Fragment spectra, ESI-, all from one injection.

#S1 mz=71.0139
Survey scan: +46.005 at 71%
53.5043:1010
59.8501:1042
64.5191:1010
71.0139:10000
Ion formula probably C3H3O2-. This scan alone may not settle the call. It comes off at 6.4 min. Energy setting: 30.

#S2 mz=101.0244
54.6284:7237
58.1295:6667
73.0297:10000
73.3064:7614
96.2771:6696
The ion is C4H5O3-. This scan alone may not settle the call. The spectrum may be mixed. It comes off at 7.1 min. Energy setting: 40.

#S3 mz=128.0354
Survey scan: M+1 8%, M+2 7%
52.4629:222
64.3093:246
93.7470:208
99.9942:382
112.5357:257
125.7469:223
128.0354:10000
The ion is C5H6NO3-. This scan alone may not settle the call. It comes off at 6.5 min. Energy setting: 20.

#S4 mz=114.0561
58.2020:267
71.0139:468 C3H3O2- loss of C2H5N
114.0562:10000 precursor
The ion is C5H8NO2-. This scan alone may not settle the call. Confidence 0.98. It comes off at 6.3 min. Energy setting: 40.

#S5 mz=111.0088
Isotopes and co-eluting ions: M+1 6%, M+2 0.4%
67.0190:5229 C4H3O- loss of CO2
111.0088:10000 precursor
Likely formula C5H4O3 ([M-H]-, ion C5H3O3-). This scan alone may not settle the call. Confidence 0.92. It comes off at 6.6 min. Energy setting: 30.
Candidates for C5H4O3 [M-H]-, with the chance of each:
  Citraconic anhydride, CC1=CC(=O)OC1=O 0.08
  2-Furoic acid, O=C(O)c1ccco1 0.05
  4-hydroxy-5-methylidenefuran-2-one, C=C1OC(=O)C=C1O 0.04
  3-Furoic acid, O=C(O)c1ccoc1 0.03
  none of these 0.80

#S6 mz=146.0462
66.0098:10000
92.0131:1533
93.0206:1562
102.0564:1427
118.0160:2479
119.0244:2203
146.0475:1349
The ion is C5H8NO4-. It comes off at 6.6 min. Energy setting: 50.

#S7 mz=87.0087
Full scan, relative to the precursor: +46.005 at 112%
59.0138:6025 C2H3O2- loss of CO
60.9932:10000 CHO3- loss of C2H2
Ion formula probably C3H3O3-. Confidence 0.78. It comes off at 6.7 min. Energy setting: 30.
Candidates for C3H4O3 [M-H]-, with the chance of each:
  3-Oxopropanoic acid, O=CCC(=O)O 0.16
  3-methylideneoxirane-2,2-diol, C=C1OC1(O)O 0.06
  Pyruvic acid, CC(=O)C(=O)O 0.04
  Glycidic acid, O=C(O)C1CO1 0.03
  none of these 0.71

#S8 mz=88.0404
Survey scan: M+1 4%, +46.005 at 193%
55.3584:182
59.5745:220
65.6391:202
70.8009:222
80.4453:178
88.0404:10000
Ion formula probably C3H6NO2-. May be an in-source fragment. It comes off at 6.5 min. Energy setting: 40.

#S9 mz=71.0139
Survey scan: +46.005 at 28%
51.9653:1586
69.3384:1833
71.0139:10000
The ion is C3H3O2-. This scan alone may not settle the call. It comes off at 6.7 min. Energy setting: 30.

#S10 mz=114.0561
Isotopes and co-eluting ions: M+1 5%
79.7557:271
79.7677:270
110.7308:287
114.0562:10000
The ion is C5H8NO2-. This scan alone may not settle the call. It comes off at 7.1 min. Energy setting: 40.

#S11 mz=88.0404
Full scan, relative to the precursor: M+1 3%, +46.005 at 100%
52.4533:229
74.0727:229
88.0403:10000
The ion is C3H6NO2-. This scan alone may not settle the call. It comes off at 7.2 min. Energy setting: 40.

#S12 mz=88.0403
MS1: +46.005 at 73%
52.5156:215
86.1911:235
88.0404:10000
Ion formula probably C3H6NO2-. May be an in-source fragment. It comes off at 6.6 min. Energy setting: 40.

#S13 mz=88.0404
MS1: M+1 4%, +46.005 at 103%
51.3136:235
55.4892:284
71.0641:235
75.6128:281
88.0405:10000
The ion is C3H6NO2-. This scan alone may not settle the call. It comes off at 7.1 min. Energy setting: 40.

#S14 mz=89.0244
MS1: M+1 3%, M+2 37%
52.4410:211
60.9931:466 CHO3- loss of C2H4
81.5127:203
89.0245:10000 precursor
Likely formula C3H6O3 ([M-H]-, ion C3H5O3-). This scan alone may not settle the call. Confidence 0.90. It comes off at 7.2 min. Energy setting: 30.
Candidates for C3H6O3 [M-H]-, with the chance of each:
  3-hydroxypropionic acid, O=C(O)CCO 0.27
  Methoxyacetic acid, COCC(=O)O 0.06
  Lactic acid, CC(O)C(=O)O 0.06
  monoethyl carbonate, CCOC(=O)O 0.04
  Dihydroxyacetone, O=C(CO)CO 0.04
  none of these 0.53

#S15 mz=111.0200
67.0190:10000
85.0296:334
Likely formula C4H4N2O2 ([M-H]-, ion C4H3N2O2-). The spectrum may be mixed. It comes off at 6.7 min. Energy setting: 30.

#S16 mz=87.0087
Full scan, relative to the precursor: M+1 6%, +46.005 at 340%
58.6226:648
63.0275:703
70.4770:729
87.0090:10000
The ion is C3H3O3-. This ion alone may not settle the call. It comes off at 6.4 min. Energy setting: 20.

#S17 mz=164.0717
78.9192:1202
103.0421:975 C7H5N-•
147.0459:2637 C9H7O2- loss of NH3
158.8039:1196
164.0721:10000 precursor
Likely formula C9H11NO2 ([M-H]-, ion C9H10NO2-). Confidence 0.88. It comes off at 7.2 min. Energy setting: 10.

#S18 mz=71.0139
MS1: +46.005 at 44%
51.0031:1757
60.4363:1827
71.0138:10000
The ion is C3H3O2-. May be an in-source fragment. It comes off at 7.0 min. Energy setting: 30.

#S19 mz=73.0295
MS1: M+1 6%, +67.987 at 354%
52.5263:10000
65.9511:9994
The ion is C3H5O2-. May be an in-source fragment. Much of the strong signal is not assigned to this ion. It comes off at 6.5 min. Energy setting: 20.

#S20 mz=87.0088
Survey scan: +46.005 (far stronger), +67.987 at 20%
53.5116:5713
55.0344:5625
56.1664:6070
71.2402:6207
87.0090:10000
Ion formula probably C3H3O3-. This ion alone may not settle the call. It comes off at 7.0 min. Energy setting: 20.

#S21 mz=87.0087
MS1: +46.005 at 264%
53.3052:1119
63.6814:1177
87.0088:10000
Ion formula probably C3H3O3-. This scan alone may not settle the call. It comes off at 6.7 min. Energy setting: 20.

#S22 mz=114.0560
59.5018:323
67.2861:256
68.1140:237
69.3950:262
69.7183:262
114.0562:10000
The ion is C5H8NO2-. This scan alone may not settle the call. It comes off at 6.9 min. Energy setting: 40.

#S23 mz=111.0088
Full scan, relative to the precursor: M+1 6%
67.0190:4089 C4H3O- loss of CO2
111.0089:10000 precursor
Likely formula C5H4O3 ([M-H]-, ion C5H3O3-). Confidence 0.99. It comes off at 6.7 min. Energy setting: 30.
Candidates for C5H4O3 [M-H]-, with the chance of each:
  Citraconic anhydride, CC1=CC(=O)OC1=O 0.09
  2-Furoic acid, O=C(O)c1ccco1 0.05
  4-hydroxy-5-methylidenefuran-2-one, C=C1OC(=O)C=C1O 0.04
  3-Furoic acid, O=C(O)c1ccoc1 0.04
  C=C1C=C(O)C(=O)O1 (in silico) 0.03
  none of these 0.75

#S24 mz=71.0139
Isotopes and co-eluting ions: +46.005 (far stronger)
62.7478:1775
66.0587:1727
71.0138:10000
The ion is C3H3O2-. This scan alone may not settle the call. It comes off at 6.6 min. Energy setting: 30.

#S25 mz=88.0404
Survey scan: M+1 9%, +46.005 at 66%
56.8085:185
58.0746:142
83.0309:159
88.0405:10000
The ion is C3H6NO2-. May be an in-source fragment. It comes off at 6.1 min. Energy setting: 40.

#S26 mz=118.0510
65.0728:883
66.0096:1598
70.8787:823
74.0247:10000 C2H4NO2- loss of C2H4O
90.0097:4099
91.0301:1015
100.9258:2772
118.0509:3770 precursor
Tentatively threonine, CC(O)C(N)C(=O)O (C4H9NO3, [M-H]-). Confidence 0.58. The spectrum may be mixed. It comes off at 6.5 min. Energy setting: 25.
Candidates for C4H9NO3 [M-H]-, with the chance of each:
  threonine, CC(O)C(N)C(=O)O 0.58
  none of these 0.42

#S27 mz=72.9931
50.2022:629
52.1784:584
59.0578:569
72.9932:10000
The ion is C2HO3-. This ion alone may not settle the call. The spectrum may be mixed. It comes off at 6.5 min. Energy setting: 30.

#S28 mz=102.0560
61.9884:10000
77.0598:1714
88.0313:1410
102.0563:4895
Ion formula probably C4H8NO2-. Much of the strong signal is not assigned to this ion. It comes off at 6.2 min. Energy setting: 50.

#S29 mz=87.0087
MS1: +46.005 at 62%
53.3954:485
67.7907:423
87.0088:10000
Ion formula probably C3H3O3-. This scan alone may not settle the call. It comes off at 6.6 min. Energy setting: 20.

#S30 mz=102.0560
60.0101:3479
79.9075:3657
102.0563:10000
Ion formula probably C4H8NO2-. This scan alone may not settle the call. It comes off at 6.3 min. Energy setting: 50.

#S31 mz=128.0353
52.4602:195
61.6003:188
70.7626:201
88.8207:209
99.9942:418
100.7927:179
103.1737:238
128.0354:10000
The ion is C5H6NO3-. This scan alone may not settle the call. It comes off at 6.2 min. Energy setting: 20.

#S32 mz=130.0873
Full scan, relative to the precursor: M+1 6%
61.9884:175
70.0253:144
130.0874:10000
The ion is C6H12NO2-. This scan alone may not settle the call. It comes off at 7.0 min. Energy setting: 20.

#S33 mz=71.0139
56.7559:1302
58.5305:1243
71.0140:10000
The ion is C3H3O2-. This ion alone may not settle the call. It comes off at 6.5 min. Energy setting: 30.

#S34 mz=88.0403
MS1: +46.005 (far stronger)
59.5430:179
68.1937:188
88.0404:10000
The ion is C3H6NO2-. May be an in-source fragment. It comes off at 6.2 min. Energy setting: 40.

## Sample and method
Acquired on: Thermo Orbitrap Exploris 120
Preparation in this study: Cells extracted with cold 80% methanol, sonicated, dried and reconstituted. HILIC (Z-HILIC) LC with Orbitrap Exploris 120, negative ESI, full scan m/z 70-1050 at 120000 resolution, data-dependent MS2.
Sample metadata: run type: pooled QC; material: Tumor cells; chromatography: HILIC; Atlantis Premier BEH Z-HILIC Column (2.1 × 100 mm, 1.7 μm)
Study: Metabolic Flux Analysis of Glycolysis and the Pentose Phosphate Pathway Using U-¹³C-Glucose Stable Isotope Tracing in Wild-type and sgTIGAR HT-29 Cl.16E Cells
